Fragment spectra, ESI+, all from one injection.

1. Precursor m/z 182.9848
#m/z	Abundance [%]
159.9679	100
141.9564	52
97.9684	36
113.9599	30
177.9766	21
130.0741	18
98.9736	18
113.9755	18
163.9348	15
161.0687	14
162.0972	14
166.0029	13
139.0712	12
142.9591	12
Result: Likely inorganic or metal-containing ion. This scan alone may not settle the call. RT 1.2 min.

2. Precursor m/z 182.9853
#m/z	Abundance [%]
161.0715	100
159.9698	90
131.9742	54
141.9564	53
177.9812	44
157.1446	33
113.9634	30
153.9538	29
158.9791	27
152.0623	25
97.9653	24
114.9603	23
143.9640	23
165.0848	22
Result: Likely inorganic or metal-containing ion. This scan alone may not settle the call. RT 1.0 min.

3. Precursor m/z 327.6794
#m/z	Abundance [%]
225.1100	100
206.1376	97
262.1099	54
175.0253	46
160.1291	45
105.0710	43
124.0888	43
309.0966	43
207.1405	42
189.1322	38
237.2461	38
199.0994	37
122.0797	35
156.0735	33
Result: Low-mass fragments fit 122.0797 C4H12NO3+. No formula scored well. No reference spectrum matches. RT 1.0 min.

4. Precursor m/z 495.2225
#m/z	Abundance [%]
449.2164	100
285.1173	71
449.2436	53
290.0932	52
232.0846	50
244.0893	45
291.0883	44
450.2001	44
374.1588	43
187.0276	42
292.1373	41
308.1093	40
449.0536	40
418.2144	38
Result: Precursor loses CH3NO to 450.2001, CH2O2 to 449.2164. No formula scored well. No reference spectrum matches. RT 0.8 min.

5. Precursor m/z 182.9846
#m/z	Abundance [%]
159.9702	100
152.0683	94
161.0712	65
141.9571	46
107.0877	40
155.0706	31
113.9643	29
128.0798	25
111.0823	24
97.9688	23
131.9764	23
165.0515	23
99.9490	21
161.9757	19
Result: Likely inorganic or metal-containing ion. This scan alone may not settle the call. RT 0.9 min.

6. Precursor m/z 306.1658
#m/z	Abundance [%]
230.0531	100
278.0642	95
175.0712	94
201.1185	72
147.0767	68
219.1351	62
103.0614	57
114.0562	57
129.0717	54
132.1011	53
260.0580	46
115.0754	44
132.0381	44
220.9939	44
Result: Low-mass fragments fit 114.0562 C5H8NO2+. No formula scored well. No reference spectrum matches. RT 0.9 min.

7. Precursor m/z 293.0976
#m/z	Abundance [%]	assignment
160.0603	100	C6H10NO4+ (*CCN(CC(=O)O)CC(=O)O)
293.0947	73	C10H17N2O8+ precursor
132.0642	30	C5H10NO3+
247.0872	14
122.0863	11
275.1120	11
166.0876	10	C9H12NO2+
206.1309	10
272.0639	9
146.0082	9	C4H4NO5+
116.0756	9
114.0541	8	C5H8NO2+
162.0618	8
255.7827	8
Result: [M+H]+ of C10H16N2O8, probably EDTA, O=C(O)CN(CCN(CC(=O)O)CC(=O)O)CC(=O)O. Likely class: Carboxylic acids and derivatives. RT 0.8 min.
Possible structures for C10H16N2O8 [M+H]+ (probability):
  EDTA, O=C(O)CN(CCN(CC(=O)O)CC(=O)O)CC(=O)O, p=0.78
  something else, p=0.22

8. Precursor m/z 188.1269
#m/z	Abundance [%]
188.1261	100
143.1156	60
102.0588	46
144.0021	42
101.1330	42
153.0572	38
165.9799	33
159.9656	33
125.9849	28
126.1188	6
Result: Tentative composition C9H18NO3+. This scan alone may not settle the call. Some main peaks are unassigned, so the spectrum may be mixed. RT 0.9 min.

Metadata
Sample origin: Homo sapiens
Acquired on: maXis
Sample metadata: method: C18 positive ESI, maXis Q-TOF; treatment: personal products resumed; material: skin swab, Face; time: week 9; clinical group: healthy
Project: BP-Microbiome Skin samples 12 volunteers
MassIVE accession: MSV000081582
